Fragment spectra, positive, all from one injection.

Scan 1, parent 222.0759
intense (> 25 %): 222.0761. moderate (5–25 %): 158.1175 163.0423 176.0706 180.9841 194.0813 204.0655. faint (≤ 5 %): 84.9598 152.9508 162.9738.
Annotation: Best ion formula, uncertain: C11H12NO4+. Retention 0.4 min.

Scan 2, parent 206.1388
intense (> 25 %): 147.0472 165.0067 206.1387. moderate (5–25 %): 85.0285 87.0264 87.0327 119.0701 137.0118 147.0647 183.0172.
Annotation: Best ion formula, uncertain: C9H20NO4+. The call may need more than this one scan. Retention 0.4 min.

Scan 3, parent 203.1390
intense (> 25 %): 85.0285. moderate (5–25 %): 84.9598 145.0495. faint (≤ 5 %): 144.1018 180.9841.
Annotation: Best ion formula, uncertain: C9H19N2O3+. Another ion of the same compound would help confirm this. (p = 0.84). Retention 0.4 min.
Fragment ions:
m/z 144.1018 C7H14NO2+ (loss of C2H5NO)
m/z 85.0285 C4H5O2+ (loss of C5H14N2O)

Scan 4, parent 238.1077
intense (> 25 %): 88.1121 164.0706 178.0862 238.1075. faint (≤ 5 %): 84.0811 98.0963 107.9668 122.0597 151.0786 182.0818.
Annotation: Best ion formula, uncertain: C12H16NO4+. (p = 0.73). Retention 0.5 min.
Fragment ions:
m/z 238.1075 C12H16NO4+ (precursor)
m/z 182.0818 C9H12NO3+ (loss of C3H4O)
m/z 178.0862 C10H12NO2+ (loss of C2H4O2)
m/z 164.0706 C9H10NO2+ (loss of C3H6O2)

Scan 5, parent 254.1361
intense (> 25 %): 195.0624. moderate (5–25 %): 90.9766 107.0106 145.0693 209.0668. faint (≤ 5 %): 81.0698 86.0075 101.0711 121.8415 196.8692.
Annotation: A weak lead: CAR 4:0, C11H21NO4, [M+Na]+. Another ion of the same compound would help confirm this. (p = 0.53). Retention 0.5 min.
Fragment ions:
m/z 195.0624 C8H12NaO4+ (loss of C3H9N)
m/z 107.0106 C4H4NaO2+ (loss of C7H17NO2)
m/z 81.0698 C6H9+ (loss of C5H12NNaO4)

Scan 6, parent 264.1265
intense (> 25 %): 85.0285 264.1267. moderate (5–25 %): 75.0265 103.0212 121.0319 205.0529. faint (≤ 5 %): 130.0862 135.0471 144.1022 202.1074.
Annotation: Composition C11H22NO4S+; not identified further. (p = 0.97). Retention 0.6 min.
Fragment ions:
m/z 264.1267 C11H22NO4S+ (precursor)
m/z 205.0529 C8H13O4S+ (loss of C3H9N)
m/z 144.1022 C7H14NO2+ (loss of C4H8O2S)
m/z 121.0319 C4H9O2S+ (loss of C7H13NO2)
m/z 103.0212 C4H7OS+ (loss of C7H15NO3)
m/z 85.0285 C4H5O2+ (loss of C7H17NO2S)
m/z 75.0265 C3H7S+ (loss of C8H15NO4)
Chance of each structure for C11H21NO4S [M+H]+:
CSCCC(=O)OC(CC(=O)[O-])C[N+](C)(C)C, p=30%
other, p=70%

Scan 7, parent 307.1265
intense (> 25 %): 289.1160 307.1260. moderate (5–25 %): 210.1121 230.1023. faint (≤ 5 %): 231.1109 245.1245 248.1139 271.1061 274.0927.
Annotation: Ion C13H20N2NaO5+, likely [M+Na]+ of C13H20N2O5; structure open. (p = 0.76). Retention 0.6 min.
Fragment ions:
m/z 307.1260 C13H20N2NaO5+ (precursor)
m/z 289.1160 C13H18N2NaO4+ (loss of H2O)
m/z 230.1023 C10H16NO5+ (loss of C3H4NNa)
m/z 210.1121 C11H16NO3+ (loss of C2H4NNaO2)
Chance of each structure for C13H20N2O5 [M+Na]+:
Palythene, CC=CNC1=C(OC)C(=NCC(=O)O)CC(O)(CO)C1, p=19%
COC1=C(NCC(=O)O)CCCCCC1=NCC(=O)O, p=5%
other, p=76%

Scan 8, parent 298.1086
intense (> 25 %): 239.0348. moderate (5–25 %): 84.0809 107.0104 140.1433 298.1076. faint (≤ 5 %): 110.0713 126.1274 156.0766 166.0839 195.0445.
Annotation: Best ion formula, uncertain: C12H21NNaO4S+. (p = 0.64). Retention 0.6 min.
Fragment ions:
m/z 298.1076 C12H21NNaO4S+ (precursor)
m/z 239.0348 C9H12NaO4S+ (loss of C3H9N)
m/z 195.0445 C8H12NaO2S+ (loss of C4H9NO2)
m/z 140.1433 C9H18N+ (loss of C3H3NaO4S)
m/z 107.0104 C4H4NaO2+ (loss of C8H17NO2S)
m/z 84.0809 C5H10N+

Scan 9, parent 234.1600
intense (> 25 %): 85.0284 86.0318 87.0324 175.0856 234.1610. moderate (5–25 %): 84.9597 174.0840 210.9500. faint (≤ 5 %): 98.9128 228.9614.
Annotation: Mass differences fit C3H9N to 175.0856. Formula: undetermined. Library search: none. Retention 0.7 min.

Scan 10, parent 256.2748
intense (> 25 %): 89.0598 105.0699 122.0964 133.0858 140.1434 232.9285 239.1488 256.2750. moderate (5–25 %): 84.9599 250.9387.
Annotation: Ion C15H34N3+, likely [M+H]+ of C15H33N3; structure open. (p = 0.82). Retention 0.7 min.
Fragment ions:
m/z 256.2750 C15H34N3+ (precursor)
m/z 140.1434 C9H18N+ (loss of C6H16N2)
m/z 122.0964 C8H12N+ (loss of C7H22N2)
m/z 105.0699 C8H9+ (loss of C7H25N3)

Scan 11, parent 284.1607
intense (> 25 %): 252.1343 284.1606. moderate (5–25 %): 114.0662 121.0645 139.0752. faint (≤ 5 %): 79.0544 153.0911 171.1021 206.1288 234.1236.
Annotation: Ion C13H22N3O4+, likely [M+H]+ of C13H21N3O4; structure open. (p = 0.86). Retention 1.2 min.
Fragment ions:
m/z 284.1606 C13H22N3O4+ (precursor)
m/z 252.1343 C12H18N3O3+ (loss of CH4O)
m/z 234.1236 C12H16N3O2+ (loss of CH6O2)
m/z 206.1288 C11H16N3O+ (loss of C2H6O3)
m/z 139.0752 C8H11O2+ (loss of C5H11N3O2)
m/z 121.0645 C8H9O+ (loss of C5H13N3O3)
m/z 114.0662 C4H8N3O+ (loss of C9H14O3)
m/z 79.0544 C6H7+

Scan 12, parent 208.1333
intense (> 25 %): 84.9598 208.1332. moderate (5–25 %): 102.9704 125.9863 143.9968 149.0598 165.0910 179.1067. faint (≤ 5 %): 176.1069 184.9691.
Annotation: Composition C12H18NO2+; not identified further. Retention 1.5 min.

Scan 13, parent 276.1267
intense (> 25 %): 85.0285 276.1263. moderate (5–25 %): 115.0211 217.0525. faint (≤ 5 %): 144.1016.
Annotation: Best ion formula, uncertain: C12H22NO4S+. (p = 0.88). Retention 1.6 min.
Fragment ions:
m/z 276.1263 C12H22NO4S+ (precursor)
m/z 217.0525 C9H13O4S+ (loss of C3H9N)
m/z 115.0211 C5H7OS+ (loss of C7H15NO3)
m/z 85.0285 C4H5O2+ (loss of C8H17NO2S)

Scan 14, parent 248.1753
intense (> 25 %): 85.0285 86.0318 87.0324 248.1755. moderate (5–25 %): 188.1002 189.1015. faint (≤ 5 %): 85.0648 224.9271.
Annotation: Mass differences fit C3H9N to 189.1015. Formula: undetermined. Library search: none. Retention 1.8 min.

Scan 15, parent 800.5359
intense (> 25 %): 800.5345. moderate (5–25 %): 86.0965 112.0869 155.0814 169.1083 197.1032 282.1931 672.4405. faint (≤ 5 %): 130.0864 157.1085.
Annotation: Fragments with one fitting formula: 86.0965 C5H12N+. Formula: undetermined. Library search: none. Retention 2.5 min.

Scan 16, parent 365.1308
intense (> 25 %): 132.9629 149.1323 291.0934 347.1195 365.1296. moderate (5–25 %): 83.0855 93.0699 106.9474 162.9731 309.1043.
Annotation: Mass differences fit H2O to 347.1195. Fragments with one fitting formula: 149.1323 C11H17+, 93.0699 C7H9+, 83.0855 C6H11+. Formula: undetermined. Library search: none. Retention 2.6 min.

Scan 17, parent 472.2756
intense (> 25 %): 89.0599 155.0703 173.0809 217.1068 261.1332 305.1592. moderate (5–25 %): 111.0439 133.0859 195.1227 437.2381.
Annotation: [M+NH4]+ of C20H38O11; a weak lead is O=C(O)CCCCC(=O)OCCOCCOCCOCCOCCOCCOCCO or something close to it. (p = 0.51). Retention 2.8 min.
Fragment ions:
m/z 437.2381 C20H37O10+ (loss of H2O + NH3)
m/z 217.1068 C10H17O5+
m/z 195.1227 C8H19O5+
m/z 173.0809 C8H13O4+
m/z 155.0703 C8H11O3+
m/z 133.0859 C6H13O3+
m/z 111.0439 C6H7O2+
m/z 89.0599 C4H9O2+
Chance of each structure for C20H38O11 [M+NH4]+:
O=C(O)CCCCC(=O)OCCOCCOCCOCCOCCOCCOCCO, p=42%
other, p=58%

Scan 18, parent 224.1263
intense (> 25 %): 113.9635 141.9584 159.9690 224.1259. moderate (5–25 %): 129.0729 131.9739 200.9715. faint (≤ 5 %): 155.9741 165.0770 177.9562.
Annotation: Likely inorganic or metal-containing ion. (p = 0.80). Retention 2.8 min.

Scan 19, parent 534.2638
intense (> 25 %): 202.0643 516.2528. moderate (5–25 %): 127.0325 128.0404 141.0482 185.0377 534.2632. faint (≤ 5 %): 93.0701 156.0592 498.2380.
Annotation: Mass differences fit H2O to 516.2528. Tentative formulas, best first: C27H40N3O6S+, score 0.36. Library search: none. Retention 2.9 min.

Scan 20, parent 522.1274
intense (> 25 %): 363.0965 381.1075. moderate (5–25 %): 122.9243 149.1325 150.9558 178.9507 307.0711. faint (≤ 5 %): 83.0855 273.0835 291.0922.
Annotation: Mass differences fit C2H8NO4P to 381.1075. Fragments with one fitting formula: 149.1325 C11H17+. Formula: undetermined. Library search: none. Retention 3.0 min.

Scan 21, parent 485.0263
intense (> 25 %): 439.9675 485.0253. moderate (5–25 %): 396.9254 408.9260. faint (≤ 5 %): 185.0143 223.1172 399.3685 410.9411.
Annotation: Best ion formula, uncertain: C19H17BrF3N4OS+. (p = 0.51). Retention 3.0 min.
Fragment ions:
m/z 485.0253 C19H17BrF3N4OS+ (precursor)
m/z 439.9675 C17H10BrF3N3OS+ (loss of C2H7N)
m/z 410.9411 C16H7BrF3N2OS+ (loss of C3H10N2)
m/z 396.9254 C15H5BrF3N2OS+ (loss of C4H12N2)
Chance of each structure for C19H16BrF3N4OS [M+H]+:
CCNC(=O)CSc1nnc(-c2ccccc2Br)n1-c1cccc(C(F)(F)F)c1, p=17%
other, p=83%

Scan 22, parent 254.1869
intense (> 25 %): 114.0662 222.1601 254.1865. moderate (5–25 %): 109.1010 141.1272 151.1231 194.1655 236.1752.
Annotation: Ion C13H24N3O2+, likely [M+H]+ of C13H23N3O2; structure open. (p = 0.77). Retention 3.2 min.
Fragment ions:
m/z 254.1865 C13H24N3O2+ (precursor)
m/z 236.1752 C13H22N3O+ (loss of H2O)
m/z 222.1601 C12H20N3O+ (loss of CH4O)
m/z 194.1655 C11H20N3+ (loss of C2H4O2)
m/z 151.1231 C9H15N2+ (loss of C4H9NO2)
m/z 141.1272 C9H17O+ (loss of C4H7N3O)
m/z 114.0662 C4H8N3O+ (loss of C9H16O)
m/z 109.1010 C8H13+ (loss of C5H11N3O2)

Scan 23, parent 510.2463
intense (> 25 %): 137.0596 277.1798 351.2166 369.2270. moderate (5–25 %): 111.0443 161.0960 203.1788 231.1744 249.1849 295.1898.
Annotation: Mass differences fit C2H8NO4P to 369.2270. Fragments with one fitting formula: 111.0443 C6H7O2+. Tentative formulas, best first: C22H41NO10P+, score 0.26. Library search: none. Retention 3.3 min.

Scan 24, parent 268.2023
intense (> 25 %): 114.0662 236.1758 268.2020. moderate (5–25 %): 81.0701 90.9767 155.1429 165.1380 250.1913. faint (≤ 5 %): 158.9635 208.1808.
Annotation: Ion C14H26N3O2+, likely [M+H]+ of C14H25N3O2; structure open. (p = 0.79). Retention 3.4 min.
Fragment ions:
m/z 268.2020 C14H26N3O2+ (precursor)
m/z 250.1913 C14H24N3O+ (loss of H2O)
m/z 236.1758 C13H22N3O+ (loss of CH4O)
m/z 208.1808 C12H22N3+ (loss of C2H4O2)
m/z 165.1380 C10H17N2+ (loss of C4H9NO2)
m/z 155.1429 C10H19O+ (loss of C4H7N3O)
m/z 114.0662 C4H8N3O+ (loss of C10H18O)
m/z 81.0701 C6H9+ (loss of C8H17N3O2)

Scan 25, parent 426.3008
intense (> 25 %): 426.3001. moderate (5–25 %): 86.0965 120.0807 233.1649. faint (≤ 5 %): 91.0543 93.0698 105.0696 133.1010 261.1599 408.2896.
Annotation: Likely Jervine, CC1=C2C(=O)C3C(CC=C4CC(O)CCC43C)C2CCC12OC1CC(C)CNC1C2C (C27H39NO3, [M+H]+). (p = 0.75). Retention 3.5 min.
Fragment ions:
m/z 426.3001 C27H40NO3+ (precursor)
m/z 408.2896 C27H38NO2+ (loss of H2O)
m/z 133.1010 C10H13+
m/z 120.0807 C8H10N+
m/z 105.0696 C8H9+
m/z 93.0698 C7H9+
m/z 91.0543 C7H7+
m/z 86.0965 C5H12N+
Chance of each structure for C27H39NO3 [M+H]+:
Jervine, CC1=C2C(=O)C3C(CC=C4CC(O)CCC43C)C2CCC12OC1CC(C)CNC1C2C, p=75%
other, p=25%

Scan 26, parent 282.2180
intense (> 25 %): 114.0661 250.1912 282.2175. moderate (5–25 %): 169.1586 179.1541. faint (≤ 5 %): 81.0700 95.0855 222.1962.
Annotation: Ion C15H28N3O2+, likely [M+H]+ of C15H27N3O2; structure open. (p = 0.80). Retention 3.7 min.
Fragment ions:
m/z 282.2175 C15H28N3O2+ (precursor)
m/z 250.1912 C14H24N3O+ (loss of CH4O)
m/z 222.1962 C13H24N3+ (loss of C2H4O2)
m/z 179.1541 C11H19N2+ (loss of C4H9NO2)
m/z 169.1586 C11H21O+ (loss of C4H7N3O)
m/z 114.0661 C4H8N3O+ (loss of C11H20O)
m/z 95.0855 C7H11+ (loss of C8H17N3O2)
m/z 81.0700 C6H9+

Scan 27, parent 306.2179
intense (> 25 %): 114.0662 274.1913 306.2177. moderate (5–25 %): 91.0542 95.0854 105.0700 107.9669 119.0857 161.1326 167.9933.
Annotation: Mass differences fit CH4O to 274.1913. Fragments with one fitting formula: 161.1326 C12H17+, 119.0857 C9H11+, 105.0700 C8H9+, 95.0854 C7H11+, 91.0542 C7H7+. Tentative formulas, best first: C17H28N3O2+, score 0.20. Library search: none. Retention 3.8 min.

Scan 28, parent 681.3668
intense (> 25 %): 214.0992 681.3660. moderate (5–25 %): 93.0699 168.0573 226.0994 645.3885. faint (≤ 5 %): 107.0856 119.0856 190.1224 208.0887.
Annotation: Fragments with one fitting formula: 119.0856 C9H11+, 107.0856 C8H11+, 93.0699 C7H9+. Formula: undetermined. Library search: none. Retention 3.8 min.

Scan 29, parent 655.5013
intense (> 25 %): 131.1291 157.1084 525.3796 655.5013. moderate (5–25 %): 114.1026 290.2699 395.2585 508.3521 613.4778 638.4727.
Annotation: Mass differences fit NH3 to 638.4727. Fragments with one fitting formula: 131.1291 C5H15N4+. Formula: undetermined. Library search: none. Retention 3.8 min.

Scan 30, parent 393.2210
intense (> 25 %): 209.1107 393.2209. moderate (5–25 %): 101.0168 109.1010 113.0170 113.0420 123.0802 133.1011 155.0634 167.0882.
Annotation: Ion C21H33N2O3S+, likely [M+H]+ of C21H32N2O3S; structure open. (p = 0.75). Retention 3.8 min.
Fragment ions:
m/z 393.2209 C21H33N2O3S+ (precursor)
m/z 209.1107 C11H17N2S+ (loss of C10H16O3)
m/z 167.0882 C10H15S+
m/z 155.0634 C7H11N2S+
m/z 133.1011 C10H13+
m/z 123.0802 C8H11O+
m/z 113.0420 C6H9S+
m/z 113.0170 C4H5N2S+
m/z 109.1010 C8H13+
m/z 101.0168 C3H5N2S+

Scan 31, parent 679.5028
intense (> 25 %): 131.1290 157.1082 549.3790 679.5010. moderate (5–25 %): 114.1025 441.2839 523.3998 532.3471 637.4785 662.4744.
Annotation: Mass differences fit NH3 to 662.4744. Fragments with one fitting formula: 131.1290 C5H15N4+. Tentative formulas, best first: C37H67N4O7+, score 0.25. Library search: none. Retention 3.8 min.

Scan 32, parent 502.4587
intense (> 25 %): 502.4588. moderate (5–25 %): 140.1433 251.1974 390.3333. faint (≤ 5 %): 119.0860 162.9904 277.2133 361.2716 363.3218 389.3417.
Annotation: Fragments with one fitting formula: 140.1433 C9H18N+, 119.0860 C9H11+. Formula: undetermined. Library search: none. Retention 3.8 min.

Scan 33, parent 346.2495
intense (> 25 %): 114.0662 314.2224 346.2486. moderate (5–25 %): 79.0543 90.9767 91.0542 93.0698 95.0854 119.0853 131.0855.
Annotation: Mass differences fit CH4O to 314.2224. Fragments with one fitting formula: 131.0855 C10H11+, 119.0853 C9H11+, 95.0854 C7H11+, 93.0698 C7H9+, 91.0542 C7H7+, 79.0543 C6H7+. Tentative formulas, best first: C20H32N3O2+, score 0.24. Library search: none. Retention 4.2 min.

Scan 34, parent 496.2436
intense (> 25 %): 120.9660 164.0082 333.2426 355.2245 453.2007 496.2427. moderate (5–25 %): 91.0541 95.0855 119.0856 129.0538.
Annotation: A weak lead: LPE 18:4, C23H40NO7P, [M+Na]+. (p = 0.57). Retention 4.3 min.
Fragment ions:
m/z 496.2427 C23H40NNaO7P+ (precursor)
m/z 453.2007 C21H35NaO7P+ (loss of C2H5N)
m/z 333.2426 C21H33O3+ (loss of C2H7NNaO4P)
m/z 164.0082 C2H8NNaO4P+
m/z 129.0538 C6H9O3+
m/z 119.0856 C9H11+
m/z 95.0855 C7H11+
m/z 91.0541 C7H7+

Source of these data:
Organism or sample type: Tunicata
Mass spectrometer: 6545 Q-TOF LC/MS
Preparation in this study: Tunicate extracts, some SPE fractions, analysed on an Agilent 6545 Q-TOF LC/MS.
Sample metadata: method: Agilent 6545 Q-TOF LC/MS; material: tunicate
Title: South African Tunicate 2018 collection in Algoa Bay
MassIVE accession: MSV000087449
